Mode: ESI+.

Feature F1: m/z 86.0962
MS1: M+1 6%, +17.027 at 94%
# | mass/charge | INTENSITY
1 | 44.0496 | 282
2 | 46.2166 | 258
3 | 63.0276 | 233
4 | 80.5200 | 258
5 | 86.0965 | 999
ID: Composition C5H12N+; not identified further. This scan alone may not settle the call. tR 11.0 min. CE 50.

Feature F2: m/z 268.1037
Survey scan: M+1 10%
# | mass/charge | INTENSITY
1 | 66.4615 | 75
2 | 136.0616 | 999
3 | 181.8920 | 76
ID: Composition C10H14N5O4+; not identified further. This scan alone may not settle the call. tR 11.0 min. CE 50.
Peak formulas, by exact mass: 136.0616 C5H6N5+ loss of C5H8O4
Chance of each structure for C10H13N5O4 [M+H]+: 2-(hydroxymethyl)-5-(2-imino-1H-purin-9-yl)oxolane-3,4-diol, N=c1nc2c(c[nH]1)ncn2C1OC(CO)C(O)C1O, p=14%; Adenosine, Nc1ncnc2c1ncn2C1OC(CO)C(O)C1O, p=5%; 2-(6-aminopurin-9-yl)oxane-3,4,5-triol, Nc1ncnc2c1ncn2C1OCC(O)C(O)C1O, p=4%; not listed, p=77%

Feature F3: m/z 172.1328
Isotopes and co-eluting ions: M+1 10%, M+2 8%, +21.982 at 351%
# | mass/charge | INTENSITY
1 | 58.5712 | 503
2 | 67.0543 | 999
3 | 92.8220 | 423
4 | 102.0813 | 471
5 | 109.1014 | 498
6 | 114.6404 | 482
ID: Composition C9H18NO2+; not identified further. Some main peaks are unassigned, so the spectrum may be mixed. tR 11.0 min. CE 50.

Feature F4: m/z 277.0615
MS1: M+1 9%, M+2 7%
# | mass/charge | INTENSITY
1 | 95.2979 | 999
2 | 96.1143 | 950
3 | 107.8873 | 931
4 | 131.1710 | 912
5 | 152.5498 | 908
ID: Composition C8H18KN2O4S+; not identified further. This ion alone may not settle the call. Some main peaks are unassigned, so the spectrum may be mixed. tR 11.0 min. CE 50.

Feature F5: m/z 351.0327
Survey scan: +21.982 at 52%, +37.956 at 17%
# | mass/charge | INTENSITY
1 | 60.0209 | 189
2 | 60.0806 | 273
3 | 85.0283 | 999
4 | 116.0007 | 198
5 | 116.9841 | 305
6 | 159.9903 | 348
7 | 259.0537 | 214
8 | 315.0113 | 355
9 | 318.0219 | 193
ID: Losses from the precursor: 2 H2O to 315.0113. By mass alone: 85.0283 C4H5O2+, 60.0806 C3H10N+. Possible markers: 85.0283 (the acylcarnitine marker). Ranked ion formulas (unconfirmed): C9H12N4O9P+ (score 0.46, explains 71%). tR 11.0 min. CE 50.

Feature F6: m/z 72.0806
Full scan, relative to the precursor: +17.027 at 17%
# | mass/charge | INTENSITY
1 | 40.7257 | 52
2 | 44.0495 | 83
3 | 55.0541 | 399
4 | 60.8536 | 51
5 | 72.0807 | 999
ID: Likely formula C4H9N ([M+H]+, ion C4H10N+). tR 11.0 min. CE 50.
Peak formulas, by exact mass: 72.0807 C4H10N+ (precursor); 55.0541 C4H7+ loss of NH3; 44.0495 C2H6N+ loss of C2H4
Chance of each structure: Pyrrolidine, C1CCNC1 as [M+H]+, p=22%; 1-aminobutan-2-ol, CCC(O)CN as [M+H-H2O]+, p=3%; not listed, p=75%

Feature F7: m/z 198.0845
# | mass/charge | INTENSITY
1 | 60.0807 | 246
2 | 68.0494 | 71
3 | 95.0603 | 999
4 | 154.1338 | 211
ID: [M+Na]+ of C6H13N3O3, probably Citrulline, NC(=O)NCCCC(N)C(=O)O. This ion alone may not settle the call. The spectrum may be mixed. tR 11.0 min. CE 50.
Peak formulas, by exact mass: 95.0603 C5H7N2+ loss of CH6NNaO3; 68.0494 C4H6N+ loss of C2H7N2NaO3; 60.0807 C3H10N+ loss of C3H3N2NaO3

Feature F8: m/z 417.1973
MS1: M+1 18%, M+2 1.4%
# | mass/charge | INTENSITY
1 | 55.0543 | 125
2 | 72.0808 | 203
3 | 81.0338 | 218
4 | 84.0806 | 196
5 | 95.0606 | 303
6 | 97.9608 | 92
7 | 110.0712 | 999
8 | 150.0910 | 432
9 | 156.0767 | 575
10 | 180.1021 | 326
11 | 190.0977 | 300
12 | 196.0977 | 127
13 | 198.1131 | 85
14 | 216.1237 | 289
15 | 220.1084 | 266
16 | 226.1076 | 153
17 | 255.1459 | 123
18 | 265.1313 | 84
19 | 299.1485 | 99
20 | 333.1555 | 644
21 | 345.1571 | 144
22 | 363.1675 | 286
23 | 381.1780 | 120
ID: [M+H]+ of C17H28N4O8; a weak lead is CC(C)C(NCC1(O)OCC(O)C(O)C1O)C(=O)NC(Cc1cnc[nH]1)C(=O)O or something close to it. Likely class: Carboxylic acids and derivatives. tR 11.0 min. CE 50.
Peak formulas, by exact mass: 333.1555 C16H21N4O4+ loss of CH8O4; 299.1485 C15H23O6+ loss of C2H6N4O2; 255.1459 C13H21NO4+•; 226.1076 C11H16NO4+ loss of C6H13N3O4; 220.1084 C11H14N3O2+ loss of C6H15NO6; 216.1237 C10H18NO4+; 198.1131 C10H16NO3+; 190.0977 C10H12N3O+; 180.1021 C10H14NO2+; 156.0767 C6H10N3O2+; 150.0910 C9H12NO+; 110.0712 C5H8N3+; 95.0606 C5H7N2+; 84.0806 C5H10N+; 81.0338 C5H5O+; 72.0808 C4H10N+; 55.0543 C4H7+
Chance of each structure for C17H28N4O8 [M+H]+: CC(C)C(NCC1(O)OCC(O)C(O)C1O)C(=O)NC(Cc1cnc[nH]1)C(=O)O, p=9%; CC(C)C(NCC(=O)C(O)C(O)C(O)CO)C(=O)NC(Cc1cnc[nH]1)C(=O)O (in silico), p=7%; CC(C)C(NCC1(O)OC(CO)C(O)C1O)C(=O)NC(Cc1cnc[nH]1)C(=O)O, p=6%; not listed, p=78%

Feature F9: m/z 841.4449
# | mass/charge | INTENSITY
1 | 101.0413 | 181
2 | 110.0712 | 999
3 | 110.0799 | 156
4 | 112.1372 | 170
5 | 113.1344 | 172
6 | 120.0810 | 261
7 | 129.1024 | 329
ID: By mass alone: 129.1024 C6H13N2O+, 120.0810 C8H10N+, 110.0712 C5H8N3+. Possible markers: 120.0810 (phenylalanine immonium), 110.0712 (histidine immonium). The spectrum may be mixed. tR 11.0 min. CE 50.

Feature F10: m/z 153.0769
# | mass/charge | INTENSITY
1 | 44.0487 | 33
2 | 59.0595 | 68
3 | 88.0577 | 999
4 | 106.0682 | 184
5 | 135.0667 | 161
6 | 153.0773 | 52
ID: Losses from the precursor: H2O to 135.0667. By mass alone: 135.0667 C6H7N4+. tR 11.0 min. CE 50.

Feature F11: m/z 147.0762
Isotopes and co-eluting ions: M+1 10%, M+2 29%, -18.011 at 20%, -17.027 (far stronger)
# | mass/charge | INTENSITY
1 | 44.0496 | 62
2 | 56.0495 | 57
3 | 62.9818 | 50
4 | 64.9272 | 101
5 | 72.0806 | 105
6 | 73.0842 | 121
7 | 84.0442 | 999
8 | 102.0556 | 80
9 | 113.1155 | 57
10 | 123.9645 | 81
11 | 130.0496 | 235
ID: [M+H]+ of C5H10N2O3, probably Glutamine, NC(=O)CCC(N)C(=O)O. tR 11.0 min. CE 50.
Peak formulas, by exact mass: 130.0496 C5H8NO3+ loss of NH3; 102.0556 C4H8NO2+ loss of CH3NO; 84.0442 C4H6NO+ loss of CH5NO2; 72.0806 C4H10N+ loss of CHNO3; 56.0495 C3H6N+ loss of C2H5NO3; 44.0496 C2H6N+ loss of C3H5NO3
Chance of each structure for C5H10N2O3 [M+H]+: Glutamine, NC(=O)CCC(N)C(=O)O, p=88%; not listed, p=12%

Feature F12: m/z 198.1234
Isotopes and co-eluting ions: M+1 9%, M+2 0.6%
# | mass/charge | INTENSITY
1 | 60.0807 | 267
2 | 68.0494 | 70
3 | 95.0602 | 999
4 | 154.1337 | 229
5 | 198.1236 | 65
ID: [M+H]+ of C9H15N3O2, probably Hercynine, C[N+](C)(C)C(Cc1cnc[nH]1)C(=O)[O-]. tR 11.0 min. CE 50.
Peak formulas, by exact mass: 198.1236 C9H16N3O2+ (precursor); 154.1337 C8H16N3+ loss of CO2; 95.0602 C5H7N2+ loss of C4H9NO2; 68.0494 C4H6N+ loss of C5H10N2O2; 60.0807 C3H10N+ protonated trimethylamine
Chance of each structure for C9H15N3O2 [M+H]+: Hercynine, C[N+](C)(C)C(Cc1cnc[nH]1)C(=O)[O-], p=71%; not listed, p=29%

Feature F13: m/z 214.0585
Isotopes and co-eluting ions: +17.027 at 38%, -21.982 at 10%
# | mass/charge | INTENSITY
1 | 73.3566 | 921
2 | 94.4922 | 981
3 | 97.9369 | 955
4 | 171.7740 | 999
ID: Composition C6H13KN3O3+; not identified further. This ion alone may not settle the call. Some main peaks are unassigned, so the spectrum may be mixed. tR 11.0 min. CE 50.

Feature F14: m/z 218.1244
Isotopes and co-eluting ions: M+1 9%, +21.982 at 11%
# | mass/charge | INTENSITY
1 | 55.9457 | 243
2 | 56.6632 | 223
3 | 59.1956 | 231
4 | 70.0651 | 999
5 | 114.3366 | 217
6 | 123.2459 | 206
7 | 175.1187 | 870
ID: Composition C7H16N5O3+; not identified further. tR 11.0 min. CE 50.
Peak formulas, by exact mass: 175.1187 C6H15N4O2+ loss of HNCO; 70.0651 C4H8N+ loss of C3H8N4O3
Chance of each structure for C7H15N5O3 [M+H]+: NC(=O)NC(CCCN=C(N)N)C(=O)O, p=15%; not listed, p=85%

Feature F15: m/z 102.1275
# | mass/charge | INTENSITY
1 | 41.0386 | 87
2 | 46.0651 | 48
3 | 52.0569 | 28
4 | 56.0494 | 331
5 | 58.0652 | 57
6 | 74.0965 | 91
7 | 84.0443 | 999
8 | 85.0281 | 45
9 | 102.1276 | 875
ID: Composition C6H16N+; not identified further. The spectrum may be mixed. tR 11.0 min. CE 50.

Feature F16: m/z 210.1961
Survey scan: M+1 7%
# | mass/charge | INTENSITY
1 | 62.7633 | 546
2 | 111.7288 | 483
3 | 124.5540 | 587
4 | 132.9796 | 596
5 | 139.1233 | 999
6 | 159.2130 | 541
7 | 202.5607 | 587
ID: Composition C12H24N3+; not identified further. This scan alone may not settle the call. Some main peaks are unassigned, so the spectrum may be mixed. tR 11.0 min. CE 50.

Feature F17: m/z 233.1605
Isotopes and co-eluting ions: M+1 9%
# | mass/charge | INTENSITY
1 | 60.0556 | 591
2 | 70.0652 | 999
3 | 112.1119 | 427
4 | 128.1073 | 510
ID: Likely formula C9H20N4O3 ([M+H]+, ion C9H21N4O3+). This scan alone may not settle the call. tR 11.0 min. CE 50.
Peak formulas, by exact mass: 128.1073 C7H14NO+ loss of C2H7N3O2; 112.1119 C7H14N+ loss of C2H7N3O3; 70.0652 C4H8N+ loss of C5H13N3O3

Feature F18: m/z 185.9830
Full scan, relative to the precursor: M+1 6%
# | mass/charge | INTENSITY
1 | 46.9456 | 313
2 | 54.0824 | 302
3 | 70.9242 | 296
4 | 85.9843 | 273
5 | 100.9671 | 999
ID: Reads as inorganic or metal-containing ion. tR 11.0 min. CE 50.

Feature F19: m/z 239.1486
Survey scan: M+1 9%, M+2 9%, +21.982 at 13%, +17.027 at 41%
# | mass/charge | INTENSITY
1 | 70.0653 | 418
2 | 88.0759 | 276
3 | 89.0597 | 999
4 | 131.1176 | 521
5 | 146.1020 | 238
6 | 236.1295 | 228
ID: By mass alone: 131.1176 C6H15N2O+, 89.0597 C4H9O2+, 88.0759 C4H10NO+, 70.0653 C4H8N+. Possible markers: 89.0597 (polyethylene glycol unit), 70.0653 (proline immonium). tR 11.0 min. CE 50.

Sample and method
Instrument: Thermo Orbitrap Exploris 240
Run type: pooled QC
This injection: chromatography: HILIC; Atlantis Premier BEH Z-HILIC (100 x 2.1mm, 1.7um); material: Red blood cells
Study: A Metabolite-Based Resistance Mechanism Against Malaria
